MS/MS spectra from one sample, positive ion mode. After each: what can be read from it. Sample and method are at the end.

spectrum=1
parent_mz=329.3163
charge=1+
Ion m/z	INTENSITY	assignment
268.264	100	C17H34NO+
98.984	12
329.317	10	precursor
Assignment: Tentatively N,N-dimethyl-3-(tetradecanoylamino)propan-1-amine oxide, CCCCCCCCCCCCCC(=O)NCCC[N+](C)(C)[O-] or a related isomer (C19H40N2O2, [M+H]+). Eluted at 9.5 min.
Chance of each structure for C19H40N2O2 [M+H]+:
N,N-dimethyl-3-(tetradecanoylamino)propan-1-amine oxide, CCCCCCCCCCCCCC(=O)NCCC[N+](C)(C)[O-]: 0.57
not listed: 0.43

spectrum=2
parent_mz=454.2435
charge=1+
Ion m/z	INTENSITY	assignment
387.181	100	C22H27O6+
419.207	89	C23H31O7+
405.195	88
359.187	81
327.160	78	C20H23O4+
119.086	75	C9H11+
341.176	69	C21H25O4+
133.101	64	C10H13+
299.165	58
107.086	58	C8H11+
95.049	58	C6H7O+
145.101	57	C11H13+
109.065	57	C7H9O+
93.070	56	C7H9+
121.101	55	C9H13+
309.150	54	C20H21O3+
345.171	54
95.086	53	C7H11+
161.096	52	C11H13O+
149.097	51	C10H13O+
281.155	50
135.080	49	C9H11O+
Assignment: Likely formula C23H32O8 ([M+NH4]+, ion C23H36NO8+). This scan alone may not settle the call. Eluted at 8.9 min.

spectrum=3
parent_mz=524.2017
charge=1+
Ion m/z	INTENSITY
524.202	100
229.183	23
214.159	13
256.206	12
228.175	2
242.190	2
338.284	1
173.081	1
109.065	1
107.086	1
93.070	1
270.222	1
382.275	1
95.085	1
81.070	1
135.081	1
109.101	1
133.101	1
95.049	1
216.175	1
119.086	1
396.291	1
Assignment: Fragments with one fitting formula: 173.081 C8H13O4+, 135.081 C9H11O+, 109.101 C8H13+, 109.065 C7H9O+, 107.086 C8H11+, 95.085 C7H11+, 93.070 C7H9+, 81.070 C6H9+. Eluted at 8.9 min.

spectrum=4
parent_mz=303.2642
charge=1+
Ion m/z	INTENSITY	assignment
226.180	100	C13H24NO2+
258.207	17	C14H28NO3+
259.191	11
180.175	10
163.148	9	C12H19+
208.170	5	C13H22NO+
181.159	5
173.133	4
81.070	4
107.086	3
95.086	3
121.101	2
83.086	2
198.185	2
Assignment: Best ion formula, uncertain: C16H35N2O3+. Eluted at 9.2 min.

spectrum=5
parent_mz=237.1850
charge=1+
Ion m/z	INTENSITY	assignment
195.102	100
237.185	67	precursor
177.128	53	C12H17O+
163.112	48	C11H15O+
205.122	42
121.101	42	C9H13+
219.174	41	C15H23O+
109.101	38	C8H13+
107.086	34	C8H11+
137.096	33	C9H13O+
179.143	32	C12H19O+
161.133	30	C12H17+
177.164	29	C13H21+
159.117	29	C12H15+
151.112	27	C10H15O+
95.086	27	C7H11+
205.086	24
135.117	23	C10H15+
145.101	20
201.164	18	C15H21+
95.049	18	C6H7O+
111.081	18	C7H11O+
Assignment: Ion formula C15H25O2+; adduct and structure open. Eluted at 9.4 min.

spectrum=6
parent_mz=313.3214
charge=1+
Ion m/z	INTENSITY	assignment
313.322	100	precursor
172.170	58	C10H22NO+
142.159	48	C9H20N+
263.164	8
221.117	8
235.169	6
217.159	6
161.096	5
189.091	5
119.086	5	C9H11+
133.101	5	C10H13+
245.154	5
107.086	4	C8H11+
175.112	4
109.101	4	C8H13+
203.107	4
95.086	4	C7H11+
147.117	4	C11H15+
127.112	4	C8H15O+
203.143	4
157.101	4
249.112	3
Assignment: Best ion formula, uncertain: C19H41N2O+. Eluted at 9.3 min.

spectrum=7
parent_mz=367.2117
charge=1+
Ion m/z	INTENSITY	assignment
139.075	100	C8H11O2+
171.102	73	C9H15O3+
111.080	42	C7H11O+
93.070	21	C7H9+
95.049	17	C6H7O+
95.086	14	C7H11+
97.065	12	C6H9O+
115.075	10	C6H11O2+
109.065	10	C7H9O+
83.086	8	C6H11+
121.065	8	C8H9O+
125.096	8	C8H13O+
81.070	7	C6H9+
145.101	6	C11H13+
159.117	5	C12H15+
215.107	5
317.175	5	C19H25O4+
107.086	5	C8H11+
116.079	5
243.139	5
123.080	5	C8H11O+
119.086	5	C9H11+
Assignment: Likely formula C20H30O6 ([M+H]+, ion C20H31O6+). Eluted at 8.8 min.

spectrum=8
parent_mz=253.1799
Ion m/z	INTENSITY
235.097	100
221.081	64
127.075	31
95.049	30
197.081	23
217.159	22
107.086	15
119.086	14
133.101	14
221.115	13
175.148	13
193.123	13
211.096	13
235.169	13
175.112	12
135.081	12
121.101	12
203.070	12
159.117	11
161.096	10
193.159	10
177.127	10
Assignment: Likely formula C15H24O3 ([M+H]+, ion C15H25O3+). Some main peaks are unassigned, so the spectrum may be mixed. Eluted at 9.1 min.

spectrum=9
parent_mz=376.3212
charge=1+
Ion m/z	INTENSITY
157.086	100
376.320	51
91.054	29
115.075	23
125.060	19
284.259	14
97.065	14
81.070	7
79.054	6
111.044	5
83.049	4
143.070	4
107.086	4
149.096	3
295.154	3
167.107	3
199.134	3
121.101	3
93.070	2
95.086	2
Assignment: Fragments with one fitting formula: 157.086 C8H13O3+, 125.060 C7H9O2+, 115.075 C6H11O2+, 111.044 C6H7O2+, 97.065 C6H9O+, 91.054 C7H7+, 81.070 C6H9+, 79.054 C6H7+. Eluted at 9.5 min.

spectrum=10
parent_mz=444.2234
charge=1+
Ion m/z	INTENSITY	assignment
395.167	100
115.075	95	C6H11O2+
377.197	90
107.086	81	C8H11+
317.138	79	C18H21O5+
93.070	77	C7H9+
335.149	75	C18H23O6+
119.086	72	C9H11+
229.123	72	C15H17O2+
377.159	71	C20H25O7+
109.101	71	C8H13+
123.081	70	C8H11O+
135.081	69	C9H11O+
133.101	68	C10H13+
109.065	68	C7H9O+
345.170	68	C20H25O5+
257.118	68
95.049	67	C6H7O+
349.165	67	C19H25O6+
363.143	66	C19H23O7+
303.123	63
121.101	59	C9H13+
Assignment: Best ion formula, uncertain: C21H34NO9+. Another ion of the same compound would help confirm this. Eluted at 9.0 min.

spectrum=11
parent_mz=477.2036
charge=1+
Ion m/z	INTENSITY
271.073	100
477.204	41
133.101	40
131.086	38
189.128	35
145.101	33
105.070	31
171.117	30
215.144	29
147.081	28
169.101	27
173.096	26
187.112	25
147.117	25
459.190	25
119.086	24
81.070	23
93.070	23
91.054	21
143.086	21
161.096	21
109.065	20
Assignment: Ranked ion formulas (unconfirmed): C25H34O7P+, score 0.79. If right, neutral C25H33O7P, [M+H]+. Assuming C25H34O7P+: main product ions: 271.073 C12H16O5P+, 215.144 C15H19O+, 189.128 C13H17O+, 187.112 C13H15O+, 173.096 C12H13O+, 171.117 C13H15+, 169.101 C13H13+, 161.096 C11H13O+, 147.117 C11H15+, 147.081 C10H11O+, 145.101 C11H13+, 143.086 C11H11+, 133.101 C10H13+, 131.086 C10H11+, 119.086 C9H11+, 109.065 C7H9O+, 105.070 C8H9+, 93.070 C7H9+, 91.054 C7H7+, 81.070 C6H9+. Eluted at 9.0 min.

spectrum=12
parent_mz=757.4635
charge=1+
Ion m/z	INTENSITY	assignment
757.464	100	precursor
697.443	34	C40H61N2O8+
679.432	15	C40H59N2O7+
739.453	11	C42H63N2O9+
661.422	5	C40H57N2O6+
248.201	4	C16H26NO+
112.112	2	C7H14N+
643.412	2	C40H55N2O5+
98.095	2
308.223	1	C18H30NO3+
93.070	1
110.097	1
121.101	1
81.069	1
91.054	1
721.443	1
105.070	1
138.127	1
123.080	1
107.084	1
95.049	1
119.086	1
Assignment: Likely formula C42H64N2O10 ([M+H]+, ion C42H65N2O10+). Eluted at 9.1 min.
Chance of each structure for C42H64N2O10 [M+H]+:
CNCCNCC1(O)C2OC(=O)C=C2C2C(CC3(O)C2(C)CCC2C3(O)CC3CC(C(C)C4CCCC4)CCC4C(O)CCC2(C=O)C34OC(C)=O)C1O (in silico): 0.05
CNCCNCC1(O)C2OC(=O)C=C2C2C(CC3(OC(C)=O)C2(C)CCC2C3(O)CC3CC(C(C)C4CCCC4)CCC4C(O)CCC2(C=O)C34O)C1O (in silico): 0.03
CNCCNCC1(O)C2OC(=O)C=C2C2C(CC3(O)C2(C)CCC2C3(O)CC3CC(C(C)C4CCCC4)CCC4C(OC(C)=O)CCC2(C=O)C34O)C1O (in silico): 0.03
not listed: 0.89

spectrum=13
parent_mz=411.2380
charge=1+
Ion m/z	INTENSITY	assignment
181.122	100	C11H17O2+
163.112	32	C11H15O+
125.060	23	C7H9O2+
329.175	14	C20H25O4+
361.201	12	C21H29O5+
121.101	10	C9H13+
107.086	9	C8H11+
123.080	9	C8H11O+
145.101	9	C11H13+
347.186	9	C20H27O5+
119.086	8	C9H11+
105.070	8	C8H9+
109.101	8	C8H13+
95.049	8	C6H7O+
157.101	8	C12H13+
95.086	8	C7H11+
133.101	8	C10H13+
149.060	8	C9H9O2+
93.070	8	C7H9+
81.070	8	C6H9+
83.049	8	C5H7O+
143.070	7	C7H11O3+
Assignment: Likely formula C22H34O7 ([M+H]+, ion C22H35O7+). Eluted at 9.4 min.

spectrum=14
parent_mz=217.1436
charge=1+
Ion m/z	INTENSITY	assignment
125.096	100	C8H13O+
97.101	74	C7H13+
203.128	52	C10H19O4+
107.086	32	C8H11+
135.080	24	C9H11O+
153.091	19	C9H13O2+
83.086	18	C6H11+
157.122	10	C9H17O2+ (*CCCCCCCC(=O)OC)
79.054	9	C6H7+
93.070	8	C7H9+
185.117	6	C10H17O3+
81.070	5	C6H9+
171.102	5	C9H15O3+
111.080	3
157.102	3
143.107	3
117.070	2
Assignment: Likely Dimethyl azelate, COC(=O)CCCCCCCC(=O)OC (C11H20O4, [M+H]+). Eluted at 9.4 min.
Chance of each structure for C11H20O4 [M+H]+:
Dimethyl azelate, COC(=O)CCCCCCCC(=O)OC: 0.71
10-Methoxy-10-oxodecanoic acid, COC(=O)CCCCCCCCC(=O)O: 0.04
not listed: 0.25

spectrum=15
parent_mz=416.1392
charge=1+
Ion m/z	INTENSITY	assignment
109.065	100	C7H9O+
126.091	87	C7H12NO+
81.070	54	C6H9+
195.057	22	C11H12ClO+
161.096	19	C11H13O+
133.101	17	C10H13+
159.080	17	C11H11O+
416.139	16	precursor
166.086	15	C9H12NO2+
79.054	14	C6H7+
305.130	14	C18H22ClO2+
223.052	13	C12H12ClO2+
173.081	10	C8H13O4+
187.075	9	C12H11O2+
83.086	9	C6H11+
269.154	9	C18H21O2+
335.149	9
105.070	8	C8H9+
143.086	8	C11H11+
113.060	8	C6H9O2+
341.107	8	C18H23Cl2O2+
131.086	7	C10H11+
Assignment: Best ion formula, uncertain: C20H28Cl2NO4+. Eluted at 9.3 min.

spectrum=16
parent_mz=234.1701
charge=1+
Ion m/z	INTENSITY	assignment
203.128	100	C10H19O4+
125.096	54	C8H13O+
97.101	30	C7H13+
153.091	16	C9H13O2+
135.080	15	C9H11O+
107.086	15	C8H11+
185.117	12	C10H17O3+
157.122	8	C9H17O2+
217.144	7	C11H21O4+
83.086	6	C6H11+
93.070	3
171.102	3
79.054	3
Assignment: [M+NH4]+ of C11H20O4; best candidate, uncertain: Dimethyl azelate, COC(=O)CCCCCCCC(=O)OC. Likely class: Fatty Acyls. Eluted at 9.4 min.
Chance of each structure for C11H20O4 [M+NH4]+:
Dimethyl azelate, COC(=O)CCCCCCCC(=O)OC: 0.52
10-Methoxy-10-oxodecanoic acid, COC(=O)CCCCCCCCC(=O)O: 0.06
not listed: 0.42

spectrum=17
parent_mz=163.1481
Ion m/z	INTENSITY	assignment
105.034	100
163.148	48	precursor
107.086	29	C8H11+
121.101	26	C9H13+
93.070	18	C7H9+
95.086	16	C7H11+
81.070	15	C6H9+
91.054	10	C7H7+
79.054	10	C6H7+
135.080	8
135.117	7	C10H15+
95.049	5
145.101	4
131.086	4
83.086	3
105.070	3
117.070	3
121.065	2
145.065	2
Assignment: Best ion formula, uncertain: C12H19+. Possibly formed in the source. Eluted at 9.2 min.

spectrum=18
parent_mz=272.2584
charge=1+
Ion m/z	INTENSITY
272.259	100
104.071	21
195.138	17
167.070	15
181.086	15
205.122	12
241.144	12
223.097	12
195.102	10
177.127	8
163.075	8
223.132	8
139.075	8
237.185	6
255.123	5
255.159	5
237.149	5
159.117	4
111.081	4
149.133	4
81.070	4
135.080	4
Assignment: Likely formula C16H33NO2 ([M+H]+, ion C16H34NO2+). Eluted at 9.2 min.

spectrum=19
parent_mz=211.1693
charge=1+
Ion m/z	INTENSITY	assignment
95.086	100	C7H11+
109.101	56	C8H13+
81.070	54	C6H9+
175.148	53	C13H19+
133.101	42	C10H13+
119.086	39
83.086	28	C6H11+
93.070	23	C7H9+
169.101	23
97.101	21	C7H13+
193.159	21	C13H21O+
137.096	18	C9H13O+
107.086	18	C8H11+
105.070	18	C8H9+
91.054	16	C7H7+
147.117	15	C11H15+
211.169	15	precursor
151.112	14	C10H15O+
97.065	13	C6H9O+
135.117	13	C10H15+
79.054	12	C6H7+
151.148	12	C11H19+
Assignment: Likely the lipid FA 13:1;O (C13H24O3, [M+H-H2O]+). Eluted at 9.4 min.

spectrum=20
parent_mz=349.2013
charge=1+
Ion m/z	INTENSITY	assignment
349.202	100	precursor
331.192	72
229.123	57	C15H17O2+
107.086	56	C8H11+
91.054	54	C7H7+
119.086	54	C9H11+
257.155	53
271.171	52
275.146	49
145.101	47	C11H13+
173.096	45	C12H13O+
271.135	45
133.101	44	C10H13+
159.117	43	C12H15+
121.101	43	C9H13+
211.112	43
299.166	43
157.101	43	C12H13+
95.086	42	C7H11+
109.065	41	C7H9O+
93.070	41	C7H9+
243.141	40
Assignment: Likely formula C20H28O5 ([M+H]+, ion C20H29O5+). Eluted at 9.0 min.

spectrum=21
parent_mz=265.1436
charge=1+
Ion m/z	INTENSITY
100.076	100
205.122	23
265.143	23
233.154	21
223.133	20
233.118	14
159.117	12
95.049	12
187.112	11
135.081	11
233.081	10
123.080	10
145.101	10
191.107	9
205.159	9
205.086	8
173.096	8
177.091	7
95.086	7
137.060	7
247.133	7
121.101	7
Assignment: Ion formula C15H21O4+; adduct and structure open. Eluted at 8.9 min.

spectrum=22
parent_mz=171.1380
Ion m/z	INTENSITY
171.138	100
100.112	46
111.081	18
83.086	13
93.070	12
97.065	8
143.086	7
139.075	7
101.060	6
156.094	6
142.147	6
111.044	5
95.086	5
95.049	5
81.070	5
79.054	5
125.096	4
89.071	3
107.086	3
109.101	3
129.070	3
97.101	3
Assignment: Likely formula C10H18O2 ([M+H]+, ion C10H19O2+). Eluted at 8.9 min.

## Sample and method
Instrument: Q Exactive
Study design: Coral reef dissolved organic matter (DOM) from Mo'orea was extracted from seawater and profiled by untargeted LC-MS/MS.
Sample: method: Q Exactive LC-MS/MS, PPL extract; run type: standard
Study: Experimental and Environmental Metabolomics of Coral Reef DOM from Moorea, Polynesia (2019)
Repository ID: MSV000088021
